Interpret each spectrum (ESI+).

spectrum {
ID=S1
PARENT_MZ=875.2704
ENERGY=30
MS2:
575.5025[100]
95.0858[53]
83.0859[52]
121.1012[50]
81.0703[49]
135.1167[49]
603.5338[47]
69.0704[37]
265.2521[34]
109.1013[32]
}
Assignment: Unknown. Observed at 1215 s.

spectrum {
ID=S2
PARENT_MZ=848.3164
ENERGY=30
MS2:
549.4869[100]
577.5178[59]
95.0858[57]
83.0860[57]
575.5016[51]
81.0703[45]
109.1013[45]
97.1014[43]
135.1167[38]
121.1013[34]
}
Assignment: Unassigned. The spectrum may be mixed. Observed at 1216 s.

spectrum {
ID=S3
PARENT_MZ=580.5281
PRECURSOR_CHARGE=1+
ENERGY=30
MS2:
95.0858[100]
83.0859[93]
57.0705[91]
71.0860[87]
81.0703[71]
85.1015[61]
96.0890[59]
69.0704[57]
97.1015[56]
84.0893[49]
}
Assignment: Best ion formula, uncertain: C36H70NO4+. Another ion of the same compound would help confirm this. Confidence 0.62. Observed at 1217 s.
Peak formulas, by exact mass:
  57.0705 C4H9+
  69.0704 C5H9+
  71.0860 C5H11+
  81.0703 C6H9+
  83.0859 C6H11+
  85.1015 C6H13+
  95.0858 C7H11+
  97.1015 C7H13+

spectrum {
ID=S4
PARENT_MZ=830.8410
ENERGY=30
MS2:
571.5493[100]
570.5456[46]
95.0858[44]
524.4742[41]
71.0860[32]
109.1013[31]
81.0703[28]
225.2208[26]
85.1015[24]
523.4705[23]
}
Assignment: Unassigned. Observed at 1217 s.

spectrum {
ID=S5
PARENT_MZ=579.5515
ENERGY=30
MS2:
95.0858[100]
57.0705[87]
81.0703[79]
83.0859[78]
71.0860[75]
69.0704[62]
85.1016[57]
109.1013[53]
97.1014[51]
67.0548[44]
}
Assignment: Unassigned. The spectrum may be mixed. Observed at 1217 s.

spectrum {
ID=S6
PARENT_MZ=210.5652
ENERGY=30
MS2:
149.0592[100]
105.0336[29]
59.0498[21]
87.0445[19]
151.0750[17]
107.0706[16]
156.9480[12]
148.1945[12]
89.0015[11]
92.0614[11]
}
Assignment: No annotation. The spectrum may be mixed. Observed at 1217 s.

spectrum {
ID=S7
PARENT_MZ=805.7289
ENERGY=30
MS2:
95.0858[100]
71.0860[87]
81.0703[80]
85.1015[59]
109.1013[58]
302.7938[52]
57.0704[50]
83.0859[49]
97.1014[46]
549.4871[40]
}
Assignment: Best ion formula, uncertain: C51H97O6+. Observed at 1218 s.
Peak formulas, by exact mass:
  57.0704 C4H9+
  71.0860 C5H11+
  81.0703 C6H9+
  83.0859 C6H11+
  85.1015 C6H13+
  95.0858 C7H11+
  97.1014 C7H13+
  109.1013 C8H13+

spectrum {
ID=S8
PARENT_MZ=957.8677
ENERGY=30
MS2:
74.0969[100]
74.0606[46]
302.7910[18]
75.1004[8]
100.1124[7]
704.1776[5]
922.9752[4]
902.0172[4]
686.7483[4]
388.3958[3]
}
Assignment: Best ion formula, uncertain: C61H114NO6+. What was isolated is the M+1 isotope of that ion. Confidence 0.73. Observed at 1219 s.

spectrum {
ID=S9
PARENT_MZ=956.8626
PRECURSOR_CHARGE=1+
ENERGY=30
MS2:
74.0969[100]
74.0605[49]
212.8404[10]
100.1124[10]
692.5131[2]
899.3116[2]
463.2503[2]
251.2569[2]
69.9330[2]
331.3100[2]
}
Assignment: Best ion formula, uncertain: C61H114NO6+. Confidence 0.74. Observed at 1219 s.

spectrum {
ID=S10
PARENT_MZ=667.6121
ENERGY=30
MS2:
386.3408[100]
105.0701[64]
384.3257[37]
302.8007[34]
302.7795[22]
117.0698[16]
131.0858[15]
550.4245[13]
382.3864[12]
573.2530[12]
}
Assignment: No annotation. Observed at 1219 s.

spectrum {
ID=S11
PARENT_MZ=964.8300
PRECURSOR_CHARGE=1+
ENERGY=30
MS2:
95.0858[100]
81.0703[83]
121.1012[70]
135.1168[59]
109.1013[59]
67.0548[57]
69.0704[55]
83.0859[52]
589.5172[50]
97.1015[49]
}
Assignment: Best ion formula, uncertain: C62H110NO6+. Confidence 0.59. Observed at 1219 s.
Peak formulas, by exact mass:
  67.0548 C5H7+
  69.0704 C5H9+
  81.0703 C6H9+
  83.0859 C6H11+
  95.0858 C7H11+
  97.1015 C7H13+
  109.1013 C8H13+
  121.1012 C9H13+
  135.1168 C10H15+

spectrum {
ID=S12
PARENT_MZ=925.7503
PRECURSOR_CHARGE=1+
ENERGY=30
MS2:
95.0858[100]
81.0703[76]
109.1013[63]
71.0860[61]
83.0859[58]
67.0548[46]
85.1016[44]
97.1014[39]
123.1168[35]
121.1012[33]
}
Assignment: Not annotated. The spectrum may be mixed. Observed at 1220 s.

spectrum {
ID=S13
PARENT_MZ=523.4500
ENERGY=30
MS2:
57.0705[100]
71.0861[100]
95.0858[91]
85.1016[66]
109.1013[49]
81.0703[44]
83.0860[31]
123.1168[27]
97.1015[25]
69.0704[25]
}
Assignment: Not annotated. Observed at 1220 s.

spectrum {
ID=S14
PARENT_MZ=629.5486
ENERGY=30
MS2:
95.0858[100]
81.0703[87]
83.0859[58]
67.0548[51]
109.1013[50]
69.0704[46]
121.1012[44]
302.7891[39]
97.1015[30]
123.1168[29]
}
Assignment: Best ion formula, uncertain: C41H73O4+. Observed at 1220 s.
Peak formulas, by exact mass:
  67.0548 C5H7+
  69.0704 C5H9+
  81.0703 C6H9+
  83.0859 C6H11+
  95.0858 C7H11+
  97.1015 C7H13+
  109.1013 C8H13+
  121.1012 C9H13+
  123.1168 C9H15+

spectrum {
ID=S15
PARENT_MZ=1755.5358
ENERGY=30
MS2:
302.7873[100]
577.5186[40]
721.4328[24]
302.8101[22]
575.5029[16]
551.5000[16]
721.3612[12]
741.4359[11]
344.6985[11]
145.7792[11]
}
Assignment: Ion formula C112H204NO12+; adduct and structure open. Another ion of the same compound would help confirm this. Much of the strong signal is not assigned to this ion. Observed at 1220 s.

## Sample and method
Instrument: Thermo Q Exactive HF-X Orbitrap
Run type: pooled QC
Method: data-dependent MS2, positive mode
This injection: chromatography: Reversed phase; Thermo Accucore C30 (150 x 2.1mm,2.6um); material: Hep3B Cells
Title: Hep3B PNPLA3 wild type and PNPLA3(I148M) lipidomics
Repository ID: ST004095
